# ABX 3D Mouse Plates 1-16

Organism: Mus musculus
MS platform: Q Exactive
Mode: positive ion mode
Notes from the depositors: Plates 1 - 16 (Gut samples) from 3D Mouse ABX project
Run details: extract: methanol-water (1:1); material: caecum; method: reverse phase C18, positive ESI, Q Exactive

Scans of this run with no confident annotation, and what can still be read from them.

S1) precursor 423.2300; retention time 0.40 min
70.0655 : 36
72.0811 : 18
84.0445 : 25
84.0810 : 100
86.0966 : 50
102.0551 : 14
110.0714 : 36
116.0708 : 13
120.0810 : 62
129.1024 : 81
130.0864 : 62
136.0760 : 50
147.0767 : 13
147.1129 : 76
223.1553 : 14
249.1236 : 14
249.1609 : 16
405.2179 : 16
Small ions: 147.1129 C6H15N2O2+, 147.0767 C5H11N2O3+, 136.0760 C8H10NO+, 130.0864 C6H12NO2+, 129.1024 C6H13N2O+, 120.0810 C8H10N+, 116.0708 C5H10NO2+, 110.0714 C5H8N3+, 102.0551 C4H8NO2+, 86.0966 C5H12N+, 84.0810 C5H10N+, 84.0445 C4H6NO+, 72.0811 C4H10N+, 70.0655 C4H8N+.

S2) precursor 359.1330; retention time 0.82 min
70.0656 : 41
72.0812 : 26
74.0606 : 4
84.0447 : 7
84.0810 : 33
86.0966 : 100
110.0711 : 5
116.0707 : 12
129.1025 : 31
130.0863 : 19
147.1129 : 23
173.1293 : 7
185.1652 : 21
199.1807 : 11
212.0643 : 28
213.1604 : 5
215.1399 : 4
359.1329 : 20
Likely formula C15H20N4O5 ([M+Na]+, ion C15H20N4NaO5+). Another ion of the same compound would help confirm this. Estimated probability 0.80.
Assigned peaks: 70.0656 C4H8N+ | 72.0812 C4H10N+ | 84.0447 C4H6NO+ | 84.0810 C5H10N+ | 86.0966 C5H12N+ | 110.0711 C5H8N3+ | 116.0707 C5H10NO2+ | 129.1025 C6H13N2O+ | 130.0863 C6H12NO2+ | 147.1129 C6H15N2O2+ | 212.0643 C6H11N3NaO4+ | 359.1329 precursor

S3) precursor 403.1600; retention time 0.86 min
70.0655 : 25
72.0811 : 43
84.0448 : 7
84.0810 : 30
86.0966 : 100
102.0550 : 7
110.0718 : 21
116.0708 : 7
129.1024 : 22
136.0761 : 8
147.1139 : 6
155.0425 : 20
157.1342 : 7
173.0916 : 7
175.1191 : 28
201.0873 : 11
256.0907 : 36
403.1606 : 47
Small ions: 173.0916 C7H13N2O3+, 157.1342 C8H17N2O+, 136.0761 C8H10NO+, 129.1024 C6H13N2O+, 116.0708 C5H10NO2+, 102.0550 C4H8NO2+, 86.0966 C5H12N+, 84.0810 C5H10N+, 84.0448 C4H6NO+, 72.0811 C4H10N+, 70.0655 C4H8N+.

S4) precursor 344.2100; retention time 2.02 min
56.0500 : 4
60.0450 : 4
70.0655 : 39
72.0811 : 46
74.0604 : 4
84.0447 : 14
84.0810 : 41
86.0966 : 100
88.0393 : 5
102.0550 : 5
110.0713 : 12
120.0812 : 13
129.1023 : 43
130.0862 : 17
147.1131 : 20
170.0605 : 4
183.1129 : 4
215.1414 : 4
Small ions: 147.1131 C6H15N2O2+, 130.0862 C6H12NO2+, 129.1023 C6H13N2O+, 120.0812 C8H10N+, 110.0713 C5H8N3+, 102.0550 C4H8NO2+, 88.0393 C3H6NO2+, 86.0966 C5H12N+, 84.0810 C5H10N+, 84.0447 C4H6NO+, 72.0811 C4H10N+, 70.0655 C4H8N+.

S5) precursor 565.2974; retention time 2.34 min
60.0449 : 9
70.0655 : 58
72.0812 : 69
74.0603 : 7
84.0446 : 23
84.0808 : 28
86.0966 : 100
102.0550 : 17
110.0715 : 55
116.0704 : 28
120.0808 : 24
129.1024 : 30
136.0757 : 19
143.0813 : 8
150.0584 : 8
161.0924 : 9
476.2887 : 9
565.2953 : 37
Likely formula C26H40N6O8 ([M+H]+, ion C26H41N6O8+). This scan alone may not settle the call. Estimated probability 0.79.
Assigned peaks: 60.0449 C2H6NO+ | 70.0655 C4H8N+ | 72.0812 C4H10N+ | 74.0603 C3H8NO+ | 84.0446 C4H6NO+ | 84.0808 C5H10N+ | 86.0966 C5H12N+ | 102.0550 C4H8NO2+ | 110.0715 C5H8N3+ | 116.0704 C5H10NO2+ | 120.0808 C8H10N+ | 129.1024 C6H13N2O+ | 136.0757 C8H10NO+ | 143.0813 C6H11N2O2+ | 161.0924 C6H13N2O3+ | 476.2887 C24H38N5O5+ loss of C2H3NO3 | 565.2953 precursor
Chance of each structure for C26H40N6O8 [M+H]+: CC(C)CC(N)C(=O)NC(C(=O)NC(C)C(=O)NC(Cc1ccccc1)C(=O)NC(CC(N)=O)C(=O)O)C(C)O (in silico): 0.12 | something else: 0.88

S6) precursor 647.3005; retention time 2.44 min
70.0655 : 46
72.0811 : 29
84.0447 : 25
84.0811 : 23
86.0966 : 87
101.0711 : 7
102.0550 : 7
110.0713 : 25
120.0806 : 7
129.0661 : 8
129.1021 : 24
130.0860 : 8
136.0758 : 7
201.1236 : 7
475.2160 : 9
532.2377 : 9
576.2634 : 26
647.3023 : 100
Small ions: 136.0758 C8H10NO+, 129.0661 C5H9N2O2+, 120.0806 C8H10N+, 110.0713 C5H8N3+, 102.0550 C4H8NO2+, 101.0711 C4H9N2O+, 86.0966 C5H12N+, 84.0811 C5H10N+, 84.0447 C4H6NO+, 72.0811 C4H10N+, 70.0655 C4H8N+.

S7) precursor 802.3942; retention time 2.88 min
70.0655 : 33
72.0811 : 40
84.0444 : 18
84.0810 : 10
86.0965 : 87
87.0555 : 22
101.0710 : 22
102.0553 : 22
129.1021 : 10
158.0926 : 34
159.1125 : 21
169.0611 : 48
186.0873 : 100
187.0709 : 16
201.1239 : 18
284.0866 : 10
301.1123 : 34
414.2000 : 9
Ion formula probably C33H56N9O14+. Estimated probability 0.58.
Assigned peaks: 70.0655 C4H8N+ | 72.0811 C4H10N+ | 84.0444 C4H6NO+ | 84.0810 C5H10N+ | 86.0965 C5H12N+ | 87.0555 C3H7N2O+ | 101.0710 C4H9N2O+ | 102.0553 C4H8NO2+ | 129.1021 C6H13N2O+ | 158.0926 C6H12N3O2+ | 159.1125 C7H15N2O2+ | 169.0611 C7H9N2O3+ | 186.0873 C7H12N3O3+ | 187.0709 C7H11N2O4+ | 201.1239 C9H17N2O3+ | 301.1123 C10H21O10+

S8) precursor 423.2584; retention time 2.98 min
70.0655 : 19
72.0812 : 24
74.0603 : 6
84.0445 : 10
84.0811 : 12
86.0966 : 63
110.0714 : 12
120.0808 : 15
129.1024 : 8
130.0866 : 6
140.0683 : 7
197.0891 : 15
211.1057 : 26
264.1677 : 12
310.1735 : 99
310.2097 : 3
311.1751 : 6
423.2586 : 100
Ion formula probably C19H36N4NaO5+. Estimated probability 0.56.
Assigned peaks: 70.0655 C4H8N+ | 72.0812 C4H10N+ | 74.0603 C3H8NO+ | 84.0445 C4H6NO+ | 84.0811 C5H10N+ | 86.0966 C5H12N+ | 110.0714 C5H8N3+ | 120.0808 C8H10N+ | 129.1024 C6H13N2O+ | 130.0866 C6H12NO2+ | 140.0683 C5H11NNaO2+ | 211.1057 C8H16N2NaO3+ | 264.1677 C12H23N3NaO2+ | 310.1735 C13H25N3NaO4+ | 423.2586 precursor

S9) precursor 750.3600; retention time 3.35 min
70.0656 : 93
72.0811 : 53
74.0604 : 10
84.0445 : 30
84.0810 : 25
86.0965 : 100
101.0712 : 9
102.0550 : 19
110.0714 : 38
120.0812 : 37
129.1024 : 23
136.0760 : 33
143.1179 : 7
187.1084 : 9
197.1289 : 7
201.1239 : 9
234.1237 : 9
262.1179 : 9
Ranked ion formulas (unconfirmed): C40H52N3O11+ (100% of fragment height). Small ions: 143.1179 C7H15N2O+, 136.0760 C8H10NO+, 129.1024 C6H13N2O+, 120.0812 C8H10N+, 110.0714 C5H8N3+, 102.0550 C4H8NO2+, 101.0712 C4H9N2O+, 86.0965 C5H12N+, 84.0810 C5H10N+, 84.0445 C4H6NO+, 74.0604 C3H8NO+, 72.0811 C4H10N+, 70.0656 C4H8N+.

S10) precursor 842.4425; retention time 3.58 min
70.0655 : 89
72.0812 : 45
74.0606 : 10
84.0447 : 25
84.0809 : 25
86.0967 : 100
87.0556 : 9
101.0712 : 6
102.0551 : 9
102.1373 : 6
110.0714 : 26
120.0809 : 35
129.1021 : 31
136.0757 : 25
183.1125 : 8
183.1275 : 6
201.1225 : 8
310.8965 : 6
Small ions: 136.0757 C8H10NO+, 129.1021 C6H13N2O+, 120.0809 C8H10N+, 110.0714 C5H8N3+, 102.0551 C4H8NO2+, 101.0712 C4H9N2O+, 87.0556 C3H7N2O+, 86.0967 C5H12N+, 84.0809 C5H10N+, 84.0447 C4H6NO+, 74.0606 C3H8NO+, 72.0812 C4H10N+, 70.0655 C4H8N+.

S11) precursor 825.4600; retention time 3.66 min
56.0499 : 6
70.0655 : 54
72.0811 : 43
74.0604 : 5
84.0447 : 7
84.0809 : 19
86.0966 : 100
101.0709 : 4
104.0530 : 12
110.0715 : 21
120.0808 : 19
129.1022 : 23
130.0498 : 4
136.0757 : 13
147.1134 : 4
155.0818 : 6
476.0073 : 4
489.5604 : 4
Small ions: 155.0818 C7H11N2O2+, 136.0757 C8H10NO+, 129.1022 C6H13N2O+, 120.0808 C8H10N+, 110.0715 C5H8N3+, 86.0966 C5H12N+, 84.0809 C5H10N+, 84.0447 C4H6NO+, 72.0811 C4H10N+, 70.0655 C4H8N+, 56.0499 C3H6N+.

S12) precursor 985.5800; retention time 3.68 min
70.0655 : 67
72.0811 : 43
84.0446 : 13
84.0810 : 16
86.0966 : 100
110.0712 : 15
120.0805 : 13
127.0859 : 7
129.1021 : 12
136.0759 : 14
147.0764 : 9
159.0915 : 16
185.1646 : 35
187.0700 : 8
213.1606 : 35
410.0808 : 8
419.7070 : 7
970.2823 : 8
Small ions: 159.0915 C10H11N2+, 147.0764 C5H11N2O3+, 136.0759 C8H10NO+, 129.1021 C6H13N2O+, 120.0805 C8H10N+, 110.0712 C5H8N3+, 86.0966 C5H12N+, 84.0810 C5H10N+, 84.0446 C4H6NO+, 72.0811 C4H10N+, 70.0655 C4H8N+.

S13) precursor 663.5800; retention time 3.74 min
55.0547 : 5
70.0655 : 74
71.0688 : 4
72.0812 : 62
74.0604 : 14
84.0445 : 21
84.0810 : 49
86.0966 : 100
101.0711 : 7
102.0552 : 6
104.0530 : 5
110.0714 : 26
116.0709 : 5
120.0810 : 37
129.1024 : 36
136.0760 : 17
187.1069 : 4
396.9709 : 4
Ranked ion formulas (unconfirmed): C44H75N2O2+ (84% of fragment height). Small ions: 136.0760 C8H10NO+, 129.1024 C6H13N2O+, 120.0810 C8H10N+, 116.0709 C5H10NO2+, 110.0714 C5H8N3+, 102.0552 C4H8NO2+, 101.0711 C4H9N2O+, 86.0966 C5H12N+, 84.0810 C5H10N+, 84.0445 C4H6NO+, 74.0604 C3H8NO+, 72.0812 C4H10N+, 70.0655 C4H8N+.

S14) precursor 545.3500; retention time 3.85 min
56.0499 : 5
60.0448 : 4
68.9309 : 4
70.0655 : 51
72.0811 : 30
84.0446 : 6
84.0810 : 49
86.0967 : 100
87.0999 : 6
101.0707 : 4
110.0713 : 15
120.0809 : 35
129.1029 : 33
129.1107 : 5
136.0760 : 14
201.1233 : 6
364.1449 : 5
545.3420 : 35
Small ions: 136.0760 C8H10NO+, 129.1029 C6H13N2O+, 120.0809 C8H10N+, 110.0713 C5H8N3+, 86.0967 C5H12N+, 84.0810 C5H10N+, 84.0446 C4H6NO+, 72.0811 C4H10N+, 70.0655 C4H8N+.

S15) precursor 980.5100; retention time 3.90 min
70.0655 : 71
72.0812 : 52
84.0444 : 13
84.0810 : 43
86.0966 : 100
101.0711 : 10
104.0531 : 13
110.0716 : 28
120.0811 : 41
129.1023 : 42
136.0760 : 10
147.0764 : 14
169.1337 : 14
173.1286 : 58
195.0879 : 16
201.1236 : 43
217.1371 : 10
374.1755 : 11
Small ions: 173.1286 C8H17N2O2+, 169.1337 C9H17N2O+, 147.0764 C5H11N2O3+, 136.0760 C8H10NO+, 129.1023 C6H13N2O+, 120.0811 C8H10N+, 110.0716 C5H8N3+, 101.0711 C4H9N2O+, 86.0966 C5H12N+, 84.0810 C5H10N+, 84.0444 C4H6NO+, 72.0812 C4H10N+, 70.0655 C4H8N+.

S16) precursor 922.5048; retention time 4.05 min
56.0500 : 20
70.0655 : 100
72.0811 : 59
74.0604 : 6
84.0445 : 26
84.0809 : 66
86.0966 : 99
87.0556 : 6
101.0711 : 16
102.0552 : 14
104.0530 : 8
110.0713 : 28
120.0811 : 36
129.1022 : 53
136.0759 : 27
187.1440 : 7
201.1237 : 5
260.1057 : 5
Small ions: 136.0759 C8H10NO+, 129.1022 C6H13N2O+, 120.0811 C8H10N+, 110.0713 C5H8N3+, 102.0552 C4H8NO2+, 101.0711 C4H9N2O+, 87.0556 C3H7N2O+, 86.0966 C5H12N+, 84.0809 C5H10N+, 84.0445 C4H6NO+, 74.0604 C3H8NO+, 72.0811 C4H10N+, 70.0655 C4H8N+, 56.0500 C3H6N+.

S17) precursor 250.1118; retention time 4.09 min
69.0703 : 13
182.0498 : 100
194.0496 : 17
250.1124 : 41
[M+H]+ of C11H15N5S; best candidate, uncertain: N-(3-methylbut-2-enyl)-2-methylsulfanyl-7H-purin-6-amine, CSc1nc(NCC=C(C)C)c2[nH]cnc2n1. Estimated probability 0.50.
Assigned peaks: 69.0703 C5H9+ | 182.0498 C6H8N5S+ loss of C5H8 | 194.0496 C7H8N5S+ loss of C4H8 | 250.1124 precursor
Chance of each structure for C11H15N5S [M+H]+: N-(3-methylbut-2-enyl)-2-methylsulfanyl-7H-purin-6-amine, CSc1nc(NCC=C(C)C)c2[nH]cnc2n1: 0.50 | something else: 0.50

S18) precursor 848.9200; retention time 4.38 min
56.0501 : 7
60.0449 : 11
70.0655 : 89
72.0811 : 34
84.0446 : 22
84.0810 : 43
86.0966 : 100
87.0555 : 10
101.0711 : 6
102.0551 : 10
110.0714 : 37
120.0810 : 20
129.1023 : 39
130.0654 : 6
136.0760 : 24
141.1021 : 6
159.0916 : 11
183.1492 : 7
Small ions: 159.0916 C10H11N2+, 141.1021 C7H13N2O+, 136.0760 C8H10NO+, 130.0654 C9H8N+, 129.1023 C6H13N2O+, 120.0810 C8H10N+, 110.0714 C5H8N3+, 102.0551 C4H8NO2+, 101.0711 C4H9N2O+, 87.0555 C3H7N2O+, 86.0966 C5H12N+, 84.0810 C5H10N+, 84.0446 C4H6NO+, 72.0811 C4H10N+, 70.0655 C4H8N+, 60.0449 C2H6NO+, 56.0501 C3H6N+.

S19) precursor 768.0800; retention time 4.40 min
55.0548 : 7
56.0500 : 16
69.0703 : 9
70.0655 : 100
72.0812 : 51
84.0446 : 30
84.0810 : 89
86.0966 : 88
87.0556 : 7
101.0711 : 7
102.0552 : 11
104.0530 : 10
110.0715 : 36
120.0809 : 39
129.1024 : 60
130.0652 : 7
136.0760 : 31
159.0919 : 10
Small ions: 159.0919 C10H11N2+, 136.0760 C8H10NO+, 130.0652 C9H8N+, 129.1024 C6H13N2O+, 120.0809 C8H10N+, 110.0715 C5H8N3+, 102.0552 C4H8NO2+, 101.0711 C4H9N2O+, 87.0556 C3H7N2O+, 86.0966 C5H12N+, 84.0810 C5H10N+, 84.0446 C4H6NO+, 72.0812 C4H10N+, 70.0655 C4H8N+, 69.0703 C5H9+, 56.0500 C3H6N+, 55.0548 C4H7+.

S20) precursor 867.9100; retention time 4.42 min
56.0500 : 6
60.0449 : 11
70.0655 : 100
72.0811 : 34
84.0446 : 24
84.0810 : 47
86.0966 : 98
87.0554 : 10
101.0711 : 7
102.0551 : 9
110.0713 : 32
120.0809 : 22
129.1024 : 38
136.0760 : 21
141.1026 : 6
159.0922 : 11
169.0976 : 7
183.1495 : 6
Small ions: 169.0976 C8H13N2O2+, 159.0922 C10H11N2+, 141.1026 C7H13N2O+, 136.0760 C8H10NO+, 129.1024 C6H13N2O+, 120.0809 C8H10N+, 110.0713 C5H8N3+, 102.0551 C4H8NO2+, 101.0711 C4H9N2O+, 87.0554 C3H7N2O+, 86.0966 C5H12N+, 84.0810 C5H10N+, 84.0446 C4H6NO+, 72.0811 C4H10N+, 70.0655 C4H8N+, 60.0449 C2H6NO+, 56.0500 C3H6N+.

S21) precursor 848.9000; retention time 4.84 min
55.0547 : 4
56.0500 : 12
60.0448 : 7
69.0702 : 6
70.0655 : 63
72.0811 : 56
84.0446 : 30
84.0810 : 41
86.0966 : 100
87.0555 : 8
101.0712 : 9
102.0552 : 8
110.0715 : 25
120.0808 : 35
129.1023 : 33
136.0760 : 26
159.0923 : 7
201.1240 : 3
Small ions: 159.0923 C10H11N2+, 136.0760 C8H10NO+, 129.1023 C6H13N2O+, 120.0808 C8H10N+, 110.0715 C5H8N3+, 102.0552 C4H8NO2+, 101.0712 C4H9N2O+, 87.0555 C3H7N2O+, 86.0966 C5H12N+, 84.0810 C5H10N+, 84.0446 C4H6NO+, 72.0811 C4H10N+, 70.0655 C4H8N+, 69.0702 C5H9+, 60.0448 C2H6NO+, 56.0500 C3H6N+.

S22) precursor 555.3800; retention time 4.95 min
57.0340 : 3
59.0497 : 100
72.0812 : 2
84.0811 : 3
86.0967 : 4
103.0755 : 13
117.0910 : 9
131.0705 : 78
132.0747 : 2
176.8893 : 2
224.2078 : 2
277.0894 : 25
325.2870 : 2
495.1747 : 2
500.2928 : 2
Ranked ion formulas (unconfirmed): C33H51N2O5+ (79% of fragment height). Assuming C33H51N2O5+: assigned ions: 131.0705 C6H11O3+, 117.0910 C6H13O2+, 103.0755 C5H11O2+, 86.0967 C5H12N+, 59.0497 C3H7O+.

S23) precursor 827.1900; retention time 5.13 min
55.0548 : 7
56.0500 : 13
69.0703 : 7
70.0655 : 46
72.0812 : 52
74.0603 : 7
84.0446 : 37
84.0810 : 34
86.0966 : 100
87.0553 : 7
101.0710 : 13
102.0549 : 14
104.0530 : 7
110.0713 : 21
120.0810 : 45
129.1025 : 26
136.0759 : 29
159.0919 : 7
Small ions: 159.0919 C10H11N2+, 136.0759 C8H10NO+, 129.1025 C6H13N2O+, 120.0810 C8H10N+, 110.0713 C5H8N3+, 102.0549 C4H8NO2+, 101.0710 C4H9N2O+, 87.0553 C3H7N2O+, 86.0966 C5H12N+, 84.0810 C5H10N+, 84.0446 C4H6NO+, 74.0603 C3H8NO+, 72.0812 C4H10N+, 70.0655 C4H8N+, 69.0703 C5H9+, 56.0500 C3H6N+, 55.0548 C4H7+.

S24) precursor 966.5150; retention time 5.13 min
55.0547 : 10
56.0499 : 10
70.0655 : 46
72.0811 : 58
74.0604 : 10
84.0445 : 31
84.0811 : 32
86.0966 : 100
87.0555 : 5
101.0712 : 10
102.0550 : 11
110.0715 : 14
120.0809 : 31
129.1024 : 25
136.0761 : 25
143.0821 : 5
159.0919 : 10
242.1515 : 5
Small ions: 159.0919 C10H11N2+, 136.0761 C8H10NO+, 129.1024 C6H13N2O+, 120.0809 C8H10N+, 110.0715 C5H8N3+, 102.0550 C4H8NO2+, 101.0712 C4H9N2O+, 87.0555 C3H7N2O+, 86.0966 C5H12N+, 84.0811 C5H10N+, 84.0445 C4H6NO+, 74.0604 C3H8NO+, 72.0811 C4H10N+, 70.0655 C4H8N+, 56.0499 C3H6N+, 55.0547 C4H7+.

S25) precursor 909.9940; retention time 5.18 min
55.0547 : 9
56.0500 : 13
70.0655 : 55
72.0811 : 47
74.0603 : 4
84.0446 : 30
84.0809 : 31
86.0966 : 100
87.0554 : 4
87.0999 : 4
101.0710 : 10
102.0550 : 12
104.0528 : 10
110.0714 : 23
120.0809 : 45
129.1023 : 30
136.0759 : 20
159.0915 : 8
Small ions: 159.0915 C10H11N2+, 136.0759 C8H10NO+, 129.1023 C6H13N2O+, 120.0809 C8H10N+, 110.0714 C5H8N3+, 102.0550 C4H8NO2+, 101.0710 C4H9N2O+, 86.0966 C5H12N+, 84.0809 C5H10N+, 84.0446 C4H6NO+, 72.0811 C4H10N+, 70.0655 C4H8N+, 56.0500 C3H6N+, 55.0547 C4H7+.
